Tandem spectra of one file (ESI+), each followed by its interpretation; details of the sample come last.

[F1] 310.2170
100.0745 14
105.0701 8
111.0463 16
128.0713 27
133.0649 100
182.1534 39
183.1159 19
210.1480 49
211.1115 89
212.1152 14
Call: Fragments: 211.1115 C15H15O+, 183.1159 C14H15+, 182.1534 C11H20NO+, 133.0649 C9H9O+. Ion C21H28NO+, likely [M+H]+ of C21H27NO; structure open. Confidence 0.71. RT = 4.6 min.
Candidates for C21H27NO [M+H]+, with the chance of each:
Oc1cccc(C(CCN2CCCCCC2)c2ccccc2)c1 (in silico): 0.10
1-[1-(4-methoxyphenyl)-2-phenylethyl]-2-methylpiperidine, COc1ccc(C(Cc2ccccc2)N2CCCCC2C)cc1: 0.05
Oc1ccc(C(CCN2CCCCCC2)c2ccccc2)cc1 (in silico): 0.05
not listed: 0.80

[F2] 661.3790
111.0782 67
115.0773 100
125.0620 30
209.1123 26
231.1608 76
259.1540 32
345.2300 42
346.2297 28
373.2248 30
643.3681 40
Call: Losses from the precursor: H2O to 643.3681. RT = 4.8 min

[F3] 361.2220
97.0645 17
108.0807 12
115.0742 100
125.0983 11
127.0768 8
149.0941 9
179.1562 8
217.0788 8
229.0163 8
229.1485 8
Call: Low-mass fragments fit 108.0807 C7H10N+. RT = 4.4 min

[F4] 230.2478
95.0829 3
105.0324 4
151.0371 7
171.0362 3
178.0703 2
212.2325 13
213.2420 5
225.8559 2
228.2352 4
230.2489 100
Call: Best ion formula, uncertain: C14H32NO+. This scan alone may not settle the call. RT = 4.9 min

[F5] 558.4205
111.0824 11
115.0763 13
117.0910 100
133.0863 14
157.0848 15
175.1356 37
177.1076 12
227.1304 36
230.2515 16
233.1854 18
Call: Low-mass fragments fit 115.0763 C6H11O2+. RT = 5.0 min

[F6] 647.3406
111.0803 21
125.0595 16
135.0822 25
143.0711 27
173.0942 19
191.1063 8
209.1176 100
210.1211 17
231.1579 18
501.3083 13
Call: Assigned ions: 231.1579 C12H23O4+, 209.1176 C12H17O3+, 143.0711 C7H11O3+, 111.0803 C7H11O+. Best ion formula, uncertain: C35H51O11+. Confidence 0.54. RT = 4.3 min

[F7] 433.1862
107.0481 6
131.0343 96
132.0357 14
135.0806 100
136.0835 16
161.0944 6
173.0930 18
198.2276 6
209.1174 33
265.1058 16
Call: Peaks explained: 265.1058 C14H17O5+, 209.1174 C12H17O3+, 135.0806 C9H11O+, 131.0343 C5H7O4+, 107.0481 C7H7O+. Best ion formula, uncertain: C23H29O8+. Confidence 0.57. RT = 4.9 min.
Candidates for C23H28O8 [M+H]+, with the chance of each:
CC(C)(c1ccc(OCC(O)COC=O)cc1)c1ccc(OCC(O)COC=O)cc1: 0.37
not listed: 0.63

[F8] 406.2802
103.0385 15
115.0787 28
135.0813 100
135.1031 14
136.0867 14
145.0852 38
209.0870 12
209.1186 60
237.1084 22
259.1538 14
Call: Low-mass fragments fit 135.0813 C9H11O+, 103.0385 C4H7O3+. RT = 4.4 min

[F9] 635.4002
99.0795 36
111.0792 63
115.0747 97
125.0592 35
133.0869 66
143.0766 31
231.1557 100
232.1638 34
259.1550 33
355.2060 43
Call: No confident match or formula. RT = 4.2 min

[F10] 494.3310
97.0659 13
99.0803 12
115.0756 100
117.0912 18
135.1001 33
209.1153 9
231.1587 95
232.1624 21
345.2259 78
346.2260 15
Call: Fragments: 345.2259 C18H33O6+, 231.1587 C12H23O4+, 115.0756 C6H11O2+. [M+NH4]+ of C24H44O9; a weak lead is 2,2-bis(6-hydroxyhexanoyloxymethyl)butyl 6-hydroxyhexanoate, CCC(COC(=O)CCCCCO)(COC(=O)CCCCCO)COC(=O)CCCCCO or something close to it. Class: Fatty Acyls. Confidence 0.52. RT = 4.5 min.
Candidates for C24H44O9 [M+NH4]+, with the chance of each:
2,2-bis(6-hydroxyhexanoyloxymethyl)butyl 6-hydroxyhexanoate, CCC(COC(=O)CCCCCO)(COC(=O)CCCCCO)COC(=O)CCCCCO: 0.41
not listed: 0.59

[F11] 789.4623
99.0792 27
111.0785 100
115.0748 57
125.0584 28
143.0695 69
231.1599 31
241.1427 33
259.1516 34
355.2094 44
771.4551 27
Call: Losses from the precursor: H2O to 771.4551. RT = 4.2 min

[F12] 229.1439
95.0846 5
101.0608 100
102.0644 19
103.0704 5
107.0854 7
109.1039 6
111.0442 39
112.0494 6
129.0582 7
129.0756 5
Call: Ion C12H21O4+, likely [M+H]+ of C12H20O4; structure open. This scan alone may not settle the call. Confidence 0.71. RT = 4.6 min

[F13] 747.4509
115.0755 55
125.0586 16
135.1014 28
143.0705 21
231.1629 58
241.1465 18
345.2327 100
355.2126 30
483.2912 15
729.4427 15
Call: Losses from the precursor: H2O to 729.4427. Low-mass fragments fit 135.1014 C6H15O3+. RT = 4.8 min

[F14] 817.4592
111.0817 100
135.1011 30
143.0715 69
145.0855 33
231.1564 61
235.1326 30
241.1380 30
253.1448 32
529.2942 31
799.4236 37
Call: Low-mass fragments fit 135.1011 C6H15O3+, 111.0817 C7H11O+. RT = 4.5 min

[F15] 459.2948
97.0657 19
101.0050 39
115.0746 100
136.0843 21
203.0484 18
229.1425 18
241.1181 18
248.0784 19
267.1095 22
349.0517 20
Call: Low-mass fragments fit 97.0657 C6H9O+. RT = 4.7 min

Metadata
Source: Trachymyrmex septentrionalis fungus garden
MS platform: maXis
Run details: latitude and longitude as deposited: 33.01 N, 81.90 W; extract: dichloromethane-methanol 2:1; method: reverse phase C18, ESI positive, maXis Q-TOF; material: fungus garden
Dataset: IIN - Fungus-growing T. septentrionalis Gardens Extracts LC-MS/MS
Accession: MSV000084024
